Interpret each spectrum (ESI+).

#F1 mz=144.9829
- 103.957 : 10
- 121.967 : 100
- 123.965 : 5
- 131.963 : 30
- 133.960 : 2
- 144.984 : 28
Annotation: Probably not a sample metabolite as such: chromium adduct ion, CrC2H7NO3+. A better scan would help confirm this. tR 11.3 min.

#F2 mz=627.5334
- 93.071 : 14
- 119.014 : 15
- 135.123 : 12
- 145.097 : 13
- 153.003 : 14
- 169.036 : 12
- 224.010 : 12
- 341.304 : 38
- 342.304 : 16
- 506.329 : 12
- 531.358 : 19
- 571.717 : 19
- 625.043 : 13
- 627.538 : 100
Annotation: Best ion formula, uncertain: C41H71O4+. A better scan would help confirm this. Some main peaks are unassigned, so the spectrum may be mixed. tR 10.6 min.

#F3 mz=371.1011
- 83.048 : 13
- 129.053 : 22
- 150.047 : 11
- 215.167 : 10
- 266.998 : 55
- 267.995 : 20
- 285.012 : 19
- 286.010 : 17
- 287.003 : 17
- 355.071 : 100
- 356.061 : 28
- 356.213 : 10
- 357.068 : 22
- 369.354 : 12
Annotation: Reads as siloxane background ion. A better scan would help confirm this. tR 10.9 min.

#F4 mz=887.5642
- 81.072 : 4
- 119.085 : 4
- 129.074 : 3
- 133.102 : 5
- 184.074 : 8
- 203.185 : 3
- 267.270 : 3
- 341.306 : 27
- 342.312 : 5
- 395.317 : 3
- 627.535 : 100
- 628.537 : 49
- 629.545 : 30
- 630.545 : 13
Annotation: The ion is C47H84O13P+. Likely class: Glycerophospholipids. tR 11.2 min.

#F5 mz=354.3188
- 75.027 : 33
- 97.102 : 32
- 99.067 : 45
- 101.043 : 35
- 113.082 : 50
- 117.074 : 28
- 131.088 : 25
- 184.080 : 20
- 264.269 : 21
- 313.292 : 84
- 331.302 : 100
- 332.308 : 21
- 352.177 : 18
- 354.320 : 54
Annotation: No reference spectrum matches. No confident formula. tR 10.6 min.

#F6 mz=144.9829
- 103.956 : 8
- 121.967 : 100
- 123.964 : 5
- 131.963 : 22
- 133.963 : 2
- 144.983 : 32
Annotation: Reads as inorganic or metal-containing ion. A better scan would help confirm this. tR 10.9 min.

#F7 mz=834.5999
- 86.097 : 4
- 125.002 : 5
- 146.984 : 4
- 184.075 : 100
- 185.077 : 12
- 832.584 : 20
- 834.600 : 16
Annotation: Likely the lipid PC 40:6 (C48H84NO8P, [M+H]+). A better scan would help confirm this. tR 11.3 min.

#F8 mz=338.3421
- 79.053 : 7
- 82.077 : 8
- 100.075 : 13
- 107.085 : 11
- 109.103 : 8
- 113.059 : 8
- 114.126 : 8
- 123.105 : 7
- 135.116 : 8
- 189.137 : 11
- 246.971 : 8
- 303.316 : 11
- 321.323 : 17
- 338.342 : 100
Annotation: The ion is C22H44NO+. A better scan would help confirm this. tR 10.9 min.

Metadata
Instrument: maXis 4G
Run type: blank
Data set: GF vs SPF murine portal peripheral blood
